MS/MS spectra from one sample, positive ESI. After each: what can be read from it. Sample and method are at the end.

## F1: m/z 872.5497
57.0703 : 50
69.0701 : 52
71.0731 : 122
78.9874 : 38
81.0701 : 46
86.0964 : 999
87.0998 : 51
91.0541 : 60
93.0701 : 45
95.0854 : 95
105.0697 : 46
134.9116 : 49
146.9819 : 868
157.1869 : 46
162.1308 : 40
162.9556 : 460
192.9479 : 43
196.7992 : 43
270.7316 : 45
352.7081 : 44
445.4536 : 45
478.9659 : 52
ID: By mass alone: 95.0854 C7H11+, 91.0541 C7H7+, 86.0964 C5H12N+, 69.0701 C5H9+. Possible markers: 86.0964 (leucine or isoleucine immonium). Formula: undetermined. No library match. Elutes at 498 s.

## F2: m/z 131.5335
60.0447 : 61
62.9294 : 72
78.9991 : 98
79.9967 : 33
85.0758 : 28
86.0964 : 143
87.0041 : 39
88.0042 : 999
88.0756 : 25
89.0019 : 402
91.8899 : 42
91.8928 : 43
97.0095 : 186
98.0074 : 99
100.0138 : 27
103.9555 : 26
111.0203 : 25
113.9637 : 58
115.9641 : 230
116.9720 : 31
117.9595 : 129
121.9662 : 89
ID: Formula: undetermined. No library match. Elutes at 419 s.

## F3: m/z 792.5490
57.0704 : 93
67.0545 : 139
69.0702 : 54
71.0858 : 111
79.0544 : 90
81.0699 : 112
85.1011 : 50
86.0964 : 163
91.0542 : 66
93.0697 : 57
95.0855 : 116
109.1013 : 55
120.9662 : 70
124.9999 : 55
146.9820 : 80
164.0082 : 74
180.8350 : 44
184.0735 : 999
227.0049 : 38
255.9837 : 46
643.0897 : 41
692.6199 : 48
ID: By mass alone: 109.1013 C8H13+, 95.0855 C7H11+, 93.0697 C7H9+, 91.0542 C7H7+, 86.0964 C5H12N+, 85.1011 C6H13+, 81.0699 C6H9+, 79.0544 C6H7+, 71.0858 C5H11+, 69.0702 C5H9+, 67.0545 C5H7+, 57.0704 C4H9+. Formula: undetermined. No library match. Elutes at 362 s.

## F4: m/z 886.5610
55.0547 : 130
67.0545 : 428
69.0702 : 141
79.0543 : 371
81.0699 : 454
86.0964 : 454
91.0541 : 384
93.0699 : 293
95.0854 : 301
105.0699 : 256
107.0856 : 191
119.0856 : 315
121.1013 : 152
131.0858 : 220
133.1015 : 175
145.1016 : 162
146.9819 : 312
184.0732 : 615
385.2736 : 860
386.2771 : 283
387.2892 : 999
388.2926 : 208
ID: By mass alone: 145.1016 C11H13+, 133.1015 C10H13+, 131.0858 C10H11+, 121.1013 C9H13+, 119.0856 C9H11+, 107.0856 C8H11+, 105.0699 C8H9+, 95.0854 C7H11+, 93.0699 C7H9+, 91.0541 C7H7+, 86.0964 C5H12N+, 81.0699 C6H9+, 79.0543 C6H7+, 69.0702 C5H9+, 67.0545 C5H7+, 55.0547 C4H7+. Possible markers: 91.0541 (benzyl or tropylium). Formula: undetermined. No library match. Elutes at 386 s.

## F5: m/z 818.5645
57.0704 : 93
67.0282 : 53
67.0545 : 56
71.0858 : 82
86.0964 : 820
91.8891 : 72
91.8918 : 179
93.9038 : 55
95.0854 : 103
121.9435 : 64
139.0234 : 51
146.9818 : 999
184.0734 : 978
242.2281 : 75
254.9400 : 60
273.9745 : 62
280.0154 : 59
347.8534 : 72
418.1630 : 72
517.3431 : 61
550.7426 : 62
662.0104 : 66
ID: Best ion formula, uncertain: C45H82NNaO8P+. Elutes at 413 s.
Peak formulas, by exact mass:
  57.0704 = C4H9+
  67.0545 = C5H7+
  71.0858 = C5H11+
  86.0964 = C5H12N+
  95.0854 = C7H11+
  146.9818 = C2H5NaO4P+

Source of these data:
Sample origin: Mus sp.
MS platform: Q Exactive
Material: small intestine lumen contents
Dataset: Mice GI lumen contents
